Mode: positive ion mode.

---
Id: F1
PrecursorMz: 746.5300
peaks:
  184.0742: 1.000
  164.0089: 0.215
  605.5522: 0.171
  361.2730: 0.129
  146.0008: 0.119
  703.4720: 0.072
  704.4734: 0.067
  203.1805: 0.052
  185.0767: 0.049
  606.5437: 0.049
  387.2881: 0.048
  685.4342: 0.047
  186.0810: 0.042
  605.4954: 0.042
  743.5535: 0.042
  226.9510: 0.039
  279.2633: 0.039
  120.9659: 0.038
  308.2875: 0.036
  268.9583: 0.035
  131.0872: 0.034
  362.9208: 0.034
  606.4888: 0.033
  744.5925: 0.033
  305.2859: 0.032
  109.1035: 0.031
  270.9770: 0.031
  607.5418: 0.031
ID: Tentatively the lipid PC 32:2;O (C40H76NO9P, [M+H]+). (p = 0.58). Retention 2827 s.
Peaks: m/z 146.0008 C4H5NO3P+; m/z 164.0089 C4H7NO4P+; m/z 203.1805 C15H23+; m/z 361.2730 C23H37O3+; m/z 387.2881 C25H39O3+; m/z 605.5522 C39H73O4+; m/z 606.5437 C38H72NO4+

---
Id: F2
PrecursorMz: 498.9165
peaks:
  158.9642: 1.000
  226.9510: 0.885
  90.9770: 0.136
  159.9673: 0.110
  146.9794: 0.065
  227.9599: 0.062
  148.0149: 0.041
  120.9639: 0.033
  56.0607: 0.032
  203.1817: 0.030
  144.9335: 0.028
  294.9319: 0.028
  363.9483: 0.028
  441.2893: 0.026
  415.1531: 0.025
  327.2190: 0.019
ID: Reads as inorganic or metal-containing ion. (p = 0.80). Retention 3002 s.

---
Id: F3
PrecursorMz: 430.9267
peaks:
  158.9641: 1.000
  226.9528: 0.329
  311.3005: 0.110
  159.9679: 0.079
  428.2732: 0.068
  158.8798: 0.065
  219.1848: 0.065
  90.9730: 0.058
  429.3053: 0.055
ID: Reads as inorganic or metal-containing ion. (p = 0.80). Retention 2991 s.

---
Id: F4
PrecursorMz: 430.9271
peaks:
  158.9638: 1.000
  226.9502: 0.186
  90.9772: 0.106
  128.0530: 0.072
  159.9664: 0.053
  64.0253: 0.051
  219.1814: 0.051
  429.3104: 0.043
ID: Reads as inorganic or metal-containing ion. (p = 0.80). Retention 2996 s.

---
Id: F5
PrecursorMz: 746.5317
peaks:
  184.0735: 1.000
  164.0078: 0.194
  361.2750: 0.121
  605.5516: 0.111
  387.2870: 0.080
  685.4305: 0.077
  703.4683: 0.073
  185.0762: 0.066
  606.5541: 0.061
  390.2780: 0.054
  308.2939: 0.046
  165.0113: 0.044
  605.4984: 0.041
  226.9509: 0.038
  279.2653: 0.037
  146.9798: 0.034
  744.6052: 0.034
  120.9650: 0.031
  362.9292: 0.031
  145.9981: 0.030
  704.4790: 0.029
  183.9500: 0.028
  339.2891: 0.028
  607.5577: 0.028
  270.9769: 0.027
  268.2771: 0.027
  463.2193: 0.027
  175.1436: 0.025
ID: Tentatively the lipid PC 32:2;O (C40H76NO9P, [M+H]+). (p = 0.58). Retention 2840 s.
Peaks: m/z 308.2939 C20H38NO+; m/z 387.2870 C25H39O3+; m/z 605.5516 C39H73O4+

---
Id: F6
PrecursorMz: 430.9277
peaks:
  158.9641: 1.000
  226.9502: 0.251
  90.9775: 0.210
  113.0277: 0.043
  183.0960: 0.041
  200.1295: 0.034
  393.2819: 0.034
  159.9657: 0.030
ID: Reads as inorganic or metal-containing ion. (p = 0.80). Retention 3004 s.

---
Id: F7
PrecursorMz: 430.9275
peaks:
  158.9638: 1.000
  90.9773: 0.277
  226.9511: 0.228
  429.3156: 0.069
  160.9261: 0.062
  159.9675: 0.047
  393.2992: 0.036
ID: Reads as inorganic or metal-containing ion. (p = 0.80). Retention 3002 s.

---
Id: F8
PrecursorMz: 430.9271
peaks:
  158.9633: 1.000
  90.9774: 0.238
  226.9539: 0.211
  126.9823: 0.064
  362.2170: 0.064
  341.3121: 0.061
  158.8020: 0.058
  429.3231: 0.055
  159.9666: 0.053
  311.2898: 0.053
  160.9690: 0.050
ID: Reads as inorganic or metal-containing ion. (p = 0.80). Retention 3000 s.

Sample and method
Source: Homo sapiens
Instrument: maXis
Clinical group: cystic fibrosis
Method: maXis instrument, HPLC
Material: sputum
Title: CF sputum HPLC CF v non-CF maxis
Accession: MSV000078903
